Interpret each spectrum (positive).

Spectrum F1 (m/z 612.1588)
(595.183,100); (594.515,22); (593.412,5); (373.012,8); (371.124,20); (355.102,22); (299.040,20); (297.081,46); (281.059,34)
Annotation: Likely siloxane background ion. This scan alone may not settle the call. Estimated probability 0.93. Retention time: 46.3 min.

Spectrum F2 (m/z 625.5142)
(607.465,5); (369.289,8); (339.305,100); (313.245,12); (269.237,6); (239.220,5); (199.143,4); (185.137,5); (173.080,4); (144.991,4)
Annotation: Ion formula C41H69O4+; adduct and structure open. This scan alone may not settle the call. Retention time: 45.3 min.

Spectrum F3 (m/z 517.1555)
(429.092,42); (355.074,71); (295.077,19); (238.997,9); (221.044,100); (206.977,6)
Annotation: Likely siloxane background ion. This scan alone may not settle the call. Estimated probability 0.93. Retention time: 49.0 min.

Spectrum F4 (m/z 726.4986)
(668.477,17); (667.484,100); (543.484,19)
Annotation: Ion formula probably C38H74NNaO8P+. This scan alone may not settle the call. Much of the strong signal is not assigned to this ion. Retention time: 47.6 min.

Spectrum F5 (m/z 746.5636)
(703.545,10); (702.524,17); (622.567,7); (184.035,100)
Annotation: Ion formula probably C41H81NO8P+. This scan alone may not settle the call. Retention time: 53.3 min.

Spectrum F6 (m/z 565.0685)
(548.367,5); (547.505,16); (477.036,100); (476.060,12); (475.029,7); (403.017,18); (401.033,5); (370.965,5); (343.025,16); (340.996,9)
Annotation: Likely siloxane background ion. This scan alone may not settle the call. Estimated probability 0.93. Retention time: 45.3 min.

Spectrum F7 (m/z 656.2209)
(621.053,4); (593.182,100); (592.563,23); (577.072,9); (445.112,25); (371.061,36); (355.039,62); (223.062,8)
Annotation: Likely siloxane background ion. This scan alone may not settle the call. Estimated probability 0.93. Retention time: 46.7 min.

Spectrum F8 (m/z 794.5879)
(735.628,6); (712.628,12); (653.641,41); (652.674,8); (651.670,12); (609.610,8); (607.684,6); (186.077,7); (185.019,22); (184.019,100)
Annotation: Ion formula probably C42H85NO10P+. This scan alone may not settle the call. Much of the strong signal is not assigned to this ion. Retention time: 53.5 min.

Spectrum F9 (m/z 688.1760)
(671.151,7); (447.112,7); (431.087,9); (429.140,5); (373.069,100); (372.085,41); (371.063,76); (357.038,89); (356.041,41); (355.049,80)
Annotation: Likely siloxane background ion. This scan alone may not settle the call. Estimated probability 0.93. Retention time: 51.4 min.

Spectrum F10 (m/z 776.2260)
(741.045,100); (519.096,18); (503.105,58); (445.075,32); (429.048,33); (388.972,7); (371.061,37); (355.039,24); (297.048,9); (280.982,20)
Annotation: Likely siloxane background ion. This scan alone may not settle the call. Estimated probability 0.93. Retention time: 46.9 min.

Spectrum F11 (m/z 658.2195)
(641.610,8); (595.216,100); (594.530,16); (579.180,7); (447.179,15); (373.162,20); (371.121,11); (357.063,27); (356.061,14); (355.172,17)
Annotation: Formula candidates: C31H36N3O13+, score 0.13. Retention time: 46.8 min.

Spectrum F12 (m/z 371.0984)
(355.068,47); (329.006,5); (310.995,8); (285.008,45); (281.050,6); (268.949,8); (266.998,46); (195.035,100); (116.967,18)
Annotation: Likely siloxane background ion. Estimated probability 0.95. Retention time: 46.4 min.

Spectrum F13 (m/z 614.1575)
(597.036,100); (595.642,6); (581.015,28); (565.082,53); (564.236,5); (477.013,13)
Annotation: Likely siloxane background ion. This scan alone may not settle the call. Estimated probability 0.93. Retention time: 45.1 min.

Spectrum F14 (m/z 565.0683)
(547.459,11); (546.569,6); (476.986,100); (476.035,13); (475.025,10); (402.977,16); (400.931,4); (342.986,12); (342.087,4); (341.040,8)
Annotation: Likely siloxane background ion. This scan alone may not settle the call. Estimated probability 0.93. Retention time: 54.1 min.

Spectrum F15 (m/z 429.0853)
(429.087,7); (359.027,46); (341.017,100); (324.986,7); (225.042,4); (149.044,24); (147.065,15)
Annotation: Likely siloxane background ion. Estimated probability 0.95. Retention time: 51.3 min.

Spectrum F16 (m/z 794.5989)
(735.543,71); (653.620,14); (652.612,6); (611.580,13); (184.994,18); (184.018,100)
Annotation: Ion formula C46H85NO7P+; adduct and structure open. This scan alone may not settle the call. Much of the strong signal is not assigned to this ion. Retention time: 54.6 min.

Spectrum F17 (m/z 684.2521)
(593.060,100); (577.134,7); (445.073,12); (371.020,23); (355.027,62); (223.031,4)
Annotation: Likely siloxane background ion. This scan alone may not settle the call. Estimated probability 0.93. Retention time: 52.1 min.

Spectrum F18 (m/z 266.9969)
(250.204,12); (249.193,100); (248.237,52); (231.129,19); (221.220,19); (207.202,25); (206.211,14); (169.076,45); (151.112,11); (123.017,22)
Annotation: No annotation. Retention time: 51.3 min.

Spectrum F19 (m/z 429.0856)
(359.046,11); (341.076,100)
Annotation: Likely siloxane background ion. This scan alone may not settle the call. Estimated probability 0.93. Retention time: 46.2 min.

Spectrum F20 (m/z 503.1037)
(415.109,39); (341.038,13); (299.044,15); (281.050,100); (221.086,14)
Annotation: Likely siloxane background ion. This scan alone may not settle the call. Estimated probability 0.93. Retention time: 46.2 min.

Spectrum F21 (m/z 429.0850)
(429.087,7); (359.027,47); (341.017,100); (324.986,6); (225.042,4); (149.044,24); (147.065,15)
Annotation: Likely siloxane background ion. Estimated probability 0.95. Retention time: 54.5 min.

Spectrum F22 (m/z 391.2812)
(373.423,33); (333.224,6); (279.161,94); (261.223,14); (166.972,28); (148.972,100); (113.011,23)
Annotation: Ion formula probably C24H39O4+. Much of the strong signal is not assigned to this ion. Retention time: 45.8 min.

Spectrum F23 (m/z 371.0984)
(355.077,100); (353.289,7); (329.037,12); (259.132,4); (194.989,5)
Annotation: Likely siloxane background ion. This scan alone may not settle the call. Estimated probability 0.93. Retention time: 45.1 min.

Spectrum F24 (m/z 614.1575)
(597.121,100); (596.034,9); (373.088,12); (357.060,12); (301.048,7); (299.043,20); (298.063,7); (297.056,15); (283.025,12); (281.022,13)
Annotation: Likely siloxane background ion. This scan alone may not settle the call. Estimated probability 0.93. Retention time: 46.1 min.

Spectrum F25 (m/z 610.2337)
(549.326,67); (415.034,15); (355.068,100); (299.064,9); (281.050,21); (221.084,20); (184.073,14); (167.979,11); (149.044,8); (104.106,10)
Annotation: By mass alone: 149.044 C5H9O5+, 104.106 C5H14NO+. Retention time: 46.5 min.

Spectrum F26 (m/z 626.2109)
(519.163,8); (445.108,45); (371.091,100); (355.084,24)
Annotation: Likely siloxane background ion. This scan alone may not settle the call. Estimated probability 0.93. Retention time: 51.2 min.

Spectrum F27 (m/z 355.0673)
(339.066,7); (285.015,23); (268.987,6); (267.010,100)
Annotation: Likely siloxane background ion. This scan alone may not settle the call. Estimated probability 0.93. Retention time: 51.2 min.

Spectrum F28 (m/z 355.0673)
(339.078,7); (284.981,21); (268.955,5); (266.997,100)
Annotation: Likely siloxane background ion. This scan alone may not settle the call. Estimated probability 0.93. Retention time: 46.1 min.

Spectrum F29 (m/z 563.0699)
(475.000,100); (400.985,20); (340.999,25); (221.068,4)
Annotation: Likely siloxane background ion. This scan alone may not settle the call. Estimated probability 0.93. Retention time: 54.0 min.

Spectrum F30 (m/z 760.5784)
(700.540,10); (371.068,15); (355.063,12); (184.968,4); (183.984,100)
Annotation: Ion formula probably C42H83NO8P+. Another ion of the same compound would help confirm this. Much of the strong signal is not assigned to this ion. Retention time: 55.0 min.

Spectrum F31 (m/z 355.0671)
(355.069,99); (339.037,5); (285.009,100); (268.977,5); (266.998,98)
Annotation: Likely siloxane background ion. Estimated probability 0.95. Retention time: 54.4 min.

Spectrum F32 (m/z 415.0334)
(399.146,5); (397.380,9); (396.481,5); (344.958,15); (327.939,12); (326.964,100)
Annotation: Likely inorganic or metal-containing ion. This scan alone may not settle the call. Estimated probability 0.78. Retention time: 46.3 min.

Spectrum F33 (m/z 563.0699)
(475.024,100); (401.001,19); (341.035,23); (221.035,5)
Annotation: Likely siloxane background ion. This scan alone may not settle the call. Estimated probability 0.93. Retention time: 45.2 min.

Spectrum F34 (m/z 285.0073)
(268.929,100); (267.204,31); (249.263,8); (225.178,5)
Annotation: Likely siloxane background ion. This scan alone may not settle the call. Estimated probability 0.93. Retention time: 46.3 min.

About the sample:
Source: Homo sapiens
Mass spectrometer: LTQ Orbitrap Velos
Time: 0 hours
Treatment: MERS-CoV expressing RFP infection
Material: Calu-3 2B4 cells
Method: lipidomics, positive mode
Title: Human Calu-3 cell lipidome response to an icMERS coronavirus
